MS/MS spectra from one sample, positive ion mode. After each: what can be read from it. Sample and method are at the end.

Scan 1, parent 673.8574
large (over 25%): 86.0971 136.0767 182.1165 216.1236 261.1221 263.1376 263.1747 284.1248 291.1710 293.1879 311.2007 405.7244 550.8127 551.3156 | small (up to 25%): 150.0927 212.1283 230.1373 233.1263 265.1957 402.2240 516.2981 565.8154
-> Small ions: 136.0767 C8H10NO+, 86.0971 C5H12N+. Commonly read as 136.0767 (tyrosine immonium), 86.0971 (leucine or isoleucine immonium), though other structures fit. No formula scored well. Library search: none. Retention time: 249 s.

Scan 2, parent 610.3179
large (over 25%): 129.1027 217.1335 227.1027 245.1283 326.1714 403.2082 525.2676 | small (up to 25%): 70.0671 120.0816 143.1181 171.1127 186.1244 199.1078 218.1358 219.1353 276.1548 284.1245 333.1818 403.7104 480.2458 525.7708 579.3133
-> Small ions: 143.1181 C7H15N2O+, 129.1027 C6H13N2O+, 120.0816 C8H10N+. Commonly read as 120.0816 (phenylalanine immonium), though other structures fit. No formula scored well. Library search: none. Retention time: 250 s.

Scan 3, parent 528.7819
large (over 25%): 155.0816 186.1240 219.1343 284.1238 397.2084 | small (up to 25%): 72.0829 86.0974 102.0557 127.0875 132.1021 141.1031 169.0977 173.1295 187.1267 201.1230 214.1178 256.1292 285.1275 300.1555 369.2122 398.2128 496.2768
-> Small ions: 173.1295 C8H17N2O2+, 169.0977 C8H13N2O2+, 141.1031 C7H13N2O+, 132.1021 C6H14NO2+, 127.0875 C6H11N2O+, 102.0557 C4H8NO2+. No formula scored well. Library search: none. Retention time: 251 s.

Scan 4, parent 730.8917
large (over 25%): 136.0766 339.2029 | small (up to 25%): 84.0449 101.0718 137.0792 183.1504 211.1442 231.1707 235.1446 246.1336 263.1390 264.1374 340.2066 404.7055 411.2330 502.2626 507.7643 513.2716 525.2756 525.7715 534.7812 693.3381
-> Small ions: 136.0766 C8H10NO+, 101.0718 C4H9N2O+, 84.0449 C4H6NO+. Commonly read as 136.0766 (tyrosine immonium), though other structures fit. No formula scored well. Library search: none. Retention time: 256 s.

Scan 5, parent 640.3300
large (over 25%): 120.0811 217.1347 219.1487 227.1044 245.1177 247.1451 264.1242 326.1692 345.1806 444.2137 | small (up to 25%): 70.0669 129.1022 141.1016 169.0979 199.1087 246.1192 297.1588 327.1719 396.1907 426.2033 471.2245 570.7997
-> Small ions: 169.0979 C8H13N2O2+, 120.0811 C8H10N+. Commonly read as 120.0811 (phenylalanine immonium), though other structures fit. No formula scored well. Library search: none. Retention time: 256 s.

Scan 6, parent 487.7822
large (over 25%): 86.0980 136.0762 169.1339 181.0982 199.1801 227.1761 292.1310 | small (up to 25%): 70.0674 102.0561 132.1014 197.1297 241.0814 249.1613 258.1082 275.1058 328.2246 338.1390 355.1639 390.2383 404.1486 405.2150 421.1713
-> Small ions: 169.1339 C9H17N2O+, 136.0762 C8H10NO+. Commonly read as 136.0762 (tyrosine immonium), though other structures fit. No formula scored well. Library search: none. Retention time: 258 s.

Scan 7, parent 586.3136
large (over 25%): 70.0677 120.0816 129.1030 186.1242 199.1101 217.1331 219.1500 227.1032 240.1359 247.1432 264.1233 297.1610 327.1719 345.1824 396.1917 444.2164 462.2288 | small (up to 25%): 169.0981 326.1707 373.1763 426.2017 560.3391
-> Small ions: 169.0981 C8H13N2O2+, 129.1030 C6H13N2O+, 120.0816 C8H10N+. Commonly read as 120.0816 (phenylalanine immonium), though other structures fit. No formula scored well. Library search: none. Retention time: 258 s.

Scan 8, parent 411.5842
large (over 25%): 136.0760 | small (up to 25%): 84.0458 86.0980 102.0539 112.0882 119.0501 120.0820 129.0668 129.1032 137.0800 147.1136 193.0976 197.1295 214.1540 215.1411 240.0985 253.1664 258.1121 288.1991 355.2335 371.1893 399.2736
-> Small ions: 147.1136 C6H15N2O2+, 136.0760 C8H10NO+, 129.0668 C5H9N2O2+. Commonly read as 136.0760 (tyrosine immonium), though other structures fit. No formula scored well. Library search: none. Retention time: 260 s.

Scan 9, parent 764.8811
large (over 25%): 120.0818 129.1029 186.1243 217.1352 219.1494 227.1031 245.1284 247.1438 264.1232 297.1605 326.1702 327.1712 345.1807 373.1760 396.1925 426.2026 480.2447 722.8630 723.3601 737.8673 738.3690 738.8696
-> Small ions: 129.1029 C6H13N2O+, 120.0818 C8H10N+. Commonly read as 120.0818 (phenylalanine immonium), though other structures fit. No formula scored well. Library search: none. Retention time: 266 s.

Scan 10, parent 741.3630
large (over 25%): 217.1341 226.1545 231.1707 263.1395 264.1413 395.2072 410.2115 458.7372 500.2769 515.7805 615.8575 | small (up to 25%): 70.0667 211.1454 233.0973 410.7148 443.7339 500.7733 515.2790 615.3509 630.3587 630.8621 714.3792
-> No formula scored well. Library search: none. Retention time: 268 s.

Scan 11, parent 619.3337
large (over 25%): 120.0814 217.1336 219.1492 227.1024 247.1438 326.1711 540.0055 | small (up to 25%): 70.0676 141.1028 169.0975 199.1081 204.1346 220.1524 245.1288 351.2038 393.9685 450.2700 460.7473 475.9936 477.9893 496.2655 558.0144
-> Small ions: 169.0975 C8H13N2O2+, 141.1028 C7H13N2O+, 120.0814 C8H10N+. Commonly read as 120.0814 (phenylalanine immonium), though other structures fit. No formula scored well. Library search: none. Retention time: 269 s.

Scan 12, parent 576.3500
large (over 25%): 183.1495 [C10H19N2O+] 231.1705 [C11H23N2O3+] 342.2031 [C16H28N3O5+] 390.7297 391.2314 [C15H31N6O6+] 404.7268 405.2285 [C23H33O6+] | small (up to 25%): 70.0674 86.0980 127.0874 [C6H11N2O+] 155.0819 [C7H11N2O2+] 211.1444 [C11H19N2O2+] 331.1929 342.7053 356.2004 [C22H28O4+•] 405.7297 410.2513 [C18H32N7O4+] 447.2715 [C22H35N6O4+] 447.7738 461.2686 [C26H33N6O2+] 461.7704 467.2728
-> Tentative composition C28H46N7O6+. The call may need more than this one scan. (p = 0.70). Retention time: 270 s.

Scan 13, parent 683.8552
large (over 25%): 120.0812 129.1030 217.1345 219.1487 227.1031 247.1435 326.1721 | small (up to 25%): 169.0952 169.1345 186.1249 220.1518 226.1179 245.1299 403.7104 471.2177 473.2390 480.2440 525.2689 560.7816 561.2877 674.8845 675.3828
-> Small ions: 169.1345 C9H17N2O+, 129.1030 C6H13N2O+, 120.0812 C8H10N+. Commonly read as 120.0812 (phenylalanine immonium), though other structures fit. No formula scored well. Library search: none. Retention time: 270 s.

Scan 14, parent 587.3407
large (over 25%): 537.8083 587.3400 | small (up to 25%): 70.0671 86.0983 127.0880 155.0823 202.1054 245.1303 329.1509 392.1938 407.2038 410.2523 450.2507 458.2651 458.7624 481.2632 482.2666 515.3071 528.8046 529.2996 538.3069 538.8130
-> Small ions: 155.0823 C7H11N2O2+. No formula scored well. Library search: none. Retention time: 272 s.

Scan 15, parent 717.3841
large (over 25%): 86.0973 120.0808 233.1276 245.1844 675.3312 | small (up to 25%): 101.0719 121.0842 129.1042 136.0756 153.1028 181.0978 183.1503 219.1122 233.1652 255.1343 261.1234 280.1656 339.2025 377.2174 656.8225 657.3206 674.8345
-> Small ions: 153.1028 C8H13N2O+, 120.0808 C8H10N+, 101.0719 C4H9N2O+, 86.0973 C5H12N+. Commonly read as 120.0808 (phenylalanine immonium), 86.0973 (leucine or isoleucine immonium), though other structures fit. No formula scored well. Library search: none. Retention time: 272 s.

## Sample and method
Source given for the study: food fermentation metagenome
Instrument: maXis
Study design: Longitudinal metabolomics of milk fermented into yogurt, including home-fermented yogurt, used as a tutorial dataset. The design contrasts yogurt samples with the unfermented milk.
Material: yogurt (milk with yogurt culture)
Method: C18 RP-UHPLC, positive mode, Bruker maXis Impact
Extract: ethanol
Treatment: fermented with yogurt culture
Project: Qiime2 Metabolomics Plugin - Tutorial - Longitudinal Data
Repository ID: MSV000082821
